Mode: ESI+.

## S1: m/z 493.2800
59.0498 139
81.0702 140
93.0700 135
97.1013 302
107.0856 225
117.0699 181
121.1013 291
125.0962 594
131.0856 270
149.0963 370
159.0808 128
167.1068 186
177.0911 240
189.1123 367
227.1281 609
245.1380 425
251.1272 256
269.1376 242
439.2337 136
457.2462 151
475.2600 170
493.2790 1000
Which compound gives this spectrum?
Best ion formula, uncertain: C27H41O8+. This scan alone may not settle the call. Retention time: 2.8 min.
Fragment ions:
59.0498 = C3H7O+
81.0702 = C6H9+
93.0700 = C7H9+
97.1013 = C7H13+
107.0856 = C8H11+
117.0699 = C9H9+
121.1013 = C9H13+
125.0962 = C8H13O+
131.0856 = C10H11+
149.0963 = C10H13O+
159.0808 = C11H11O+
167.1068 = C10H15O2+
177.0911 = C11H13O2+
189.1123 = C9H17O4+
227.1281 = C12H19O4+
245.1380 = C12H21O5+
251.1272 = C14H19O4+
269.1376 = C14H21O5+
439.2337 = C23H35O8+ loss of C4H6
493.2790 = precursor

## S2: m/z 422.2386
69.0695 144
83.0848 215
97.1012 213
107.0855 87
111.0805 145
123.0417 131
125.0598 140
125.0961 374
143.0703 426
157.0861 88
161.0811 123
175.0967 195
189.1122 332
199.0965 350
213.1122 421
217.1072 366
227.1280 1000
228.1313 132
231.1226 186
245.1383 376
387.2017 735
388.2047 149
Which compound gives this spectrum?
Best ion formula, uncertain: C19H36NO9+. Retention time: 2.8 min.
Fragment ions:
69.0695 = C5H9+
83.0848 = C6H11+
97.1012 = C7H13+
107.0855 = C8H11+
111.0805 = C7H11O+
125.0598 = C7H9O2+
125.0961 = C8H13O+
143.0703 = C7H11O3+
157.0861 = C8H13O3+
161.0811 = C7H13O4+
175.0967 = C8H15O4+
189.1122 = C9H17O4+
199.0965 = C10H15O4+
213.1122 = C11H17O4+
217.1072 = C10H17O5+
227.1280 = C12H19O4+
231.1226 = C11H19O5+
245.1383 = C12H21O5+
387.2017 = C19H31O8+ loss of H2O + NH3

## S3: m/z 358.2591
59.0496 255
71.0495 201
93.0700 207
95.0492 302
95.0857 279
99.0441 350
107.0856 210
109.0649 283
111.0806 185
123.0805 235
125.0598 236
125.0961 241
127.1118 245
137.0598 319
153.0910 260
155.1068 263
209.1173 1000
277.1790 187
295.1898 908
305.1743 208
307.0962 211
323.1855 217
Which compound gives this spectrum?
Ion C19H36NO5+, likely [M+NH4]+ of C19H32O5; structure open. This scan alone may not settle the call. Retention time: 2.7 min.
Fragment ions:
59.0496 = C3H7O+
71.0495 = C4H7O+
93.0700 = C7H9+
95.0492 = C6H7O+
95.0857 = C7H11+
99.0441 = C5H7O2+
107.0856 = C8H11+
109.0649 = C7H9O+
111.0806 = C7H11O+
123.0805 = C8H11O+
125.0598 = C7H9O2+
125.0961 = C8H13O+
127.1118 = C8H15O+
137.0598 = C8H9O2+
153.0910 = C9H13O2+
155.1068 = C9H15O2+
277.1790 = C17H25O3+ loss of C2H11NO2
295.1898 = C17H27O4+ loss of C2H9NO

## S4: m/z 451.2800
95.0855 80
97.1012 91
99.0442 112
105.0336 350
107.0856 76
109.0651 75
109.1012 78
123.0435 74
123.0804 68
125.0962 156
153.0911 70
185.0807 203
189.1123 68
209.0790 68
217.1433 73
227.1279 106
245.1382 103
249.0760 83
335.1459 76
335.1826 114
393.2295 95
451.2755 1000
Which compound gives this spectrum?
By mass alone: 109.1012 C8H13+, 109.0651 C7H9O+, 107.0856 C8H11+, 97.1012 C7H13+, 95.0855 C7H11+. Tentative formulas, best first: C24H39N2O6+ (score 0.31, explains 90%). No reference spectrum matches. Retention time: 2.8 min.

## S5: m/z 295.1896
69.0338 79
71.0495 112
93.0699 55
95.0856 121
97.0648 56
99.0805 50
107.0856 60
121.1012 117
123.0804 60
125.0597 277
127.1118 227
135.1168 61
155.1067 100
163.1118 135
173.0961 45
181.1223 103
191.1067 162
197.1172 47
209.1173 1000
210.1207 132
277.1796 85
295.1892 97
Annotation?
Ion C17H27O4+, likely [M+H]+ of C17H26O4; structure open. Retention time: 2.7 min.
Fragment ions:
69.0338 = C4H5O+
71.0495 = C4H7O+
93.0699 = C7H9+
95.0856 = C7H11+
97.0648 = C6H9O+
99.0805 = C6H11O+
107.0856 = C8H11+
121.1012 = C9H13+
123.0804 = C8H11O+
125.0597 = C7H9O2+
127.1118 = C8H15O+
135.1168 = C10H15+
155.1067 = C9H15O2+
163.1118 = C11H15O+
181.1223 = C11H17O2+
191.1067 = C12H15O2+
197.1172 = C11H17O3+ loss of C6H10O
209.1173 = C12H17O3+ loss of C5H10O
277.1796 = C17H25O3+ loss of H2O
295.1892 = precursor

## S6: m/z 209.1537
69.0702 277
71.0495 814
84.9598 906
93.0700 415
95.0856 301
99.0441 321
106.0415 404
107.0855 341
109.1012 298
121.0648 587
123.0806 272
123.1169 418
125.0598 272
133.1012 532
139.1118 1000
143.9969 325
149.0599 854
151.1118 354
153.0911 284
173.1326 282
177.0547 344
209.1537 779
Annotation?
Ion C13H21O2+, likely [M+H]+ of C13H20O2; structure open. Retention time: 2.8 min.
Fragment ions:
69.0702 = C5H9+
71.0495 = C4H7O+
93.0700 = C7H9+
95.0856 = C7H11+
99.0441 = C5H7O2+
106.0415 = C7H6O+•
107.0855 = C8H11+
109.1012 = C8H13+
121.0648 = C8H9O+ loss of C5H12O
123.0806 = C8H11O+ loss of C5H10O
123.1169 = C9H15+ loss of C4H6O2
125.0598 = C7H9O2+ loss of C6H12
133.1012 = C10H13+ loss of C3H8O2
139.1118 = C9H15O+ loss of C4H6O
151.1118 = C10H15O+ loss of C3H6O
153.0911 = C9H13O2+ loss of C4H8
173.1326 = C13H17+ loss of 2 H2O
209.1537 = precursor

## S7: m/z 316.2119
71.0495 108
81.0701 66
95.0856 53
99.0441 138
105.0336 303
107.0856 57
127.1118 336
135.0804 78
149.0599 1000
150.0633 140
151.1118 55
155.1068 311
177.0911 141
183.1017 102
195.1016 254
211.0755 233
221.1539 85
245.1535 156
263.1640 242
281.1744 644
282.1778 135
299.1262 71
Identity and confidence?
Ion C16H30NO5+, likely [M+NH4]+ of C16H26O5; structure open. Retention time: 2.8 min.
Fragment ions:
71.0495 = C4H7O+
81.0701 = C6H9+
95.0856 = C7H11+
99.0441 = C5H7O2+
105.0336 = C7H5O+
107.0856 = C8H11+
127.1118 = C8H15O+
135.0804 = C9H11O+
149.0599 = C9H9O2+
151.1118 = C10H15O+
155.1068 = C9H15O2+
183.1017 = C10H15O3+
221.1539 = C14H21O2+ loss of C2H9NO3
245.1535 = C16H21O2+ loss of H9NO3
263.1640 = C16H23O3+ loss of 2 H2O + NH3
281.1744 = C16H25O4+ loss of H2O + NH3

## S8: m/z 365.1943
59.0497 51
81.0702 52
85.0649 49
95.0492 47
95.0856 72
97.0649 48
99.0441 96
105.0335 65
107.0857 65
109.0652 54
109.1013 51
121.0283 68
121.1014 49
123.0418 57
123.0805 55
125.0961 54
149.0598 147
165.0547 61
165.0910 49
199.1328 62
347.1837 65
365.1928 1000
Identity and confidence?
Neutral losses: H2O to 347.1837. Tentative formulas, best first: C20H29O6+ (score 0.70, explains 95%). Top candidate: [M+H]+ of C20H28O6. Assuming C20H29O6+: fragments: 347.1837 C20H27O5+, 199.1328 C11H19O3+, 165.0910 C10H13O2+, 165.0547 C9H9O3+, 149.0598 C9H9O2+, 125.0961 C8H13O+, 123.0805 C8H11O+, 121.1014 C9H13+, 121.0283 C7H5O2+, 109.1013 C8H13+, 109.0652 C7H9O+, 107.0857 C8H11+, 105.0335 C7H5O+, 99.0441 C5H7O2+, 97.0649 C6H9O+, 95.0856 C7H11+, 95.0492 C6H7O+, 85.0649 C5H9O+, 81.0702 C6H9+, 59.0497 C3H7O+. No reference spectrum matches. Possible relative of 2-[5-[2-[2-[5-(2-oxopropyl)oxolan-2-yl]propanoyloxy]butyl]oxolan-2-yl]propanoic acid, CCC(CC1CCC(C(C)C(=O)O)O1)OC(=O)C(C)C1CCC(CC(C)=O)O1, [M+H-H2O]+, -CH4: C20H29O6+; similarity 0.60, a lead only. Retention time: 2.8 min.

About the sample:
Species: Homo sapiens
Acquired on: Q Exactive
Sample metadata: method: C18 reverse phase, positive ESI, Q Exactive; extract: ethanol-water (9:1); time: day 1; material: arm skin swab
Accession: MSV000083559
